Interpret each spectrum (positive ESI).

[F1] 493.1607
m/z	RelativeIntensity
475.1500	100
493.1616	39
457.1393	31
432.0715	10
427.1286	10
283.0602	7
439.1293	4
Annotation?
Candidate ion formulas, none certain: C26H25N2O8+ (83% of fragment height). Under C26H25N2O8+: fragment formulas: 475.1500 C26H23N2O7+, 457.1393 C26H21N2O6+, 439.1293 C26H19N2O5+, 427.1286 C25H19N2O5+, 283.0602 C16H11O5+. tR 365 s.

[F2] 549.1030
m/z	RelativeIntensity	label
549.1031	100	precursor
513.0821	45	C28H17O10+ (2 H2O lost)
531.0928	31	C28H19O11+ (H2O lost)
471.0690	10
121.0287	8	C7H5O2+
485.0858	8
321.0755	6	C19H13O5+
461.0857	5
309.0753	5
271.0606	4	C15H11O5+
503.0988	4	C27H19O10+ (CH2O2 lost)
379.0800	3
489.0859	3
283.0595	3
307.0618	3	C18H11O5+
297.0408	2	C16H9O6+
370.4297	2
353.0677	2	C19H13O7+
243.7551	2
Annotation?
Best ion formula, uncertain: C28H21O12+. tR 364 s.

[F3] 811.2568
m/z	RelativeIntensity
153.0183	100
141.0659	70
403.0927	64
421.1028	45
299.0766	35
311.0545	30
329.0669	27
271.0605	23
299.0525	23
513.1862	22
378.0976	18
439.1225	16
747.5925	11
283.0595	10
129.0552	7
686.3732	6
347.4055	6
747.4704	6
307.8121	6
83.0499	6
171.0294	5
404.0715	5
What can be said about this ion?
Low-mass fragments fit 141.0659 C6H9N2O2+, 129.0552 C6H9O3+, 83.0499 C5H7O+. tR 367 s.

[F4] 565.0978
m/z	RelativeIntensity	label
351.0498	100	C19H11O7+
395.0760	84	C21H15O8+
325.0704	62	C18H13O6+
367.0810	22	C20H15O7+
323.0550	22	C18H11O6+
413.0869	16	C21H17O9+
565.0975	12	precursor
339.0495	8
153.0180	4
Which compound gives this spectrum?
Best ion formula, uncertain: C28H21O13+. tR 381 s.

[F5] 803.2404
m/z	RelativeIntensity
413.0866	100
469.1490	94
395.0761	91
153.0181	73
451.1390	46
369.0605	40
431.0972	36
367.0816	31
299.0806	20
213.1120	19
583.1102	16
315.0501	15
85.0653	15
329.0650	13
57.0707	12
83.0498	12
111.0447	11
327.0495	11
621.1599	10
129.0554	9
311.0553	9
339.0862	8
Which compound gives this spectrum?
Low-mass fragments fit 129.0554 C6H9O3+, 111.0447 C6H7O2+, 85.0653 C5H9O+, 83.0498 C5H7O+, 57.0707 C4H9+. tR 373 s.

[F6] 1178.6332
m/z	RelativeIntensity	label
97.0288	100	C5H5O2+
115.0392	86	C5H7O3+
279.1072	68
295.1022	63	C11H19O9+
211.0600	47	C10H11O5+
229.0705	43	C10H13O6+
85.0289	42	C4H5O2+
439.3569	41	C30H47O2+
265.0917	41	C10H17O8+
225.0759	32	C11H13O5+
133.0496	31	C5H9O4+
129.0546	29	C6H9O3+
243.0859	26
259.0811	23	C11H15O7+
145.0497	19	C6H9O4+
111.0443	19	C6H7O2+
191.1795	17	C14H23+
147.0651	16	C6H11O4+
241.0701	15
127.0390	12	C6H7O3+
309.1188	12	C12H21O9+
163.0600	10	C6H11O5+
Which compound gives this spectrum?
[M+NH4]+ of C57H92O24; a weak lead is CC1OC(OC2C(OC3CCC4(C)C(CCC5(C)C4CC=C4C6CC(C)(C)CCC6(C(=O)O)CCC45C)C3(C)C)OCC(O)C2OC2OCC(OC3OC(CO)C(O)C(O)C3O)C(O)C2O)C(O)C(OC2OCC(O)C(O)C2O)C1O or something close to it. tR 369 s.

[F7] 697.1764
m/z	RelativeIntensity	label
153.0182	100
381.0960	40
399.1063	38
363.0873	38	C21H15O6+
299.0757	24
283.0609	17	C16H11O5+
307.0604	6	C18H11O5+
223.0240	6	C10H7O6+
111.0445	6	C6H7O2+
83.0496	5	C5H7O+
335.0912	5	C20H15O5+
69.0343	5	C4H5O+
Annotation?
Likely formula C34H32O16 ([M+H]+, ion C34H33O16+). Likely class: Flavonoids. tR 372 s.

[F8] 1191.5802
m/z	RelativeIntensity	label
115.0392	100	C5H7O3+
97.0288	95	C5H5O2+
295.1022	85	C11H19O9+
435.3253	64
407.3307	52	C29H43O+
211.0597	49
453.3358	47
229.0708	47	C10H13O6+
265.0923	46	C10H17O8+
259.0809	40
205.1590	40	C14H21O+
133.0496	39	C5H9O4+
145.0493	37	C6H9O4+
85.0289	30	C4H5O2+
127.0391	28	C6H7O3+
201.1638	27	C15H21+
241.0705	21	C11H13O6+
163.0598	16	C6H11O5+
223.0600	14	C11H11O5+
247.0810	14
203.1792	14	C15H23+
247.1697	11	C16H23O2+
What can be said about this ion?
Best ion formula, uncertain: C57H91O26+. tR 374 s.

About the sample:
Source: Mimosa
Instrument: Orbitrap Fusion
Study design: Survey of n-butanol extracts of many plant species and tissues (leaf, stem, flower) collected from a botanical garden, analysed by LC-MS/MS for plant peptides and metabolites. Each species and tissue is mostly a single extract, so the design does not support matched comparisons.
Setting: botanical garden, adult live plants
Title: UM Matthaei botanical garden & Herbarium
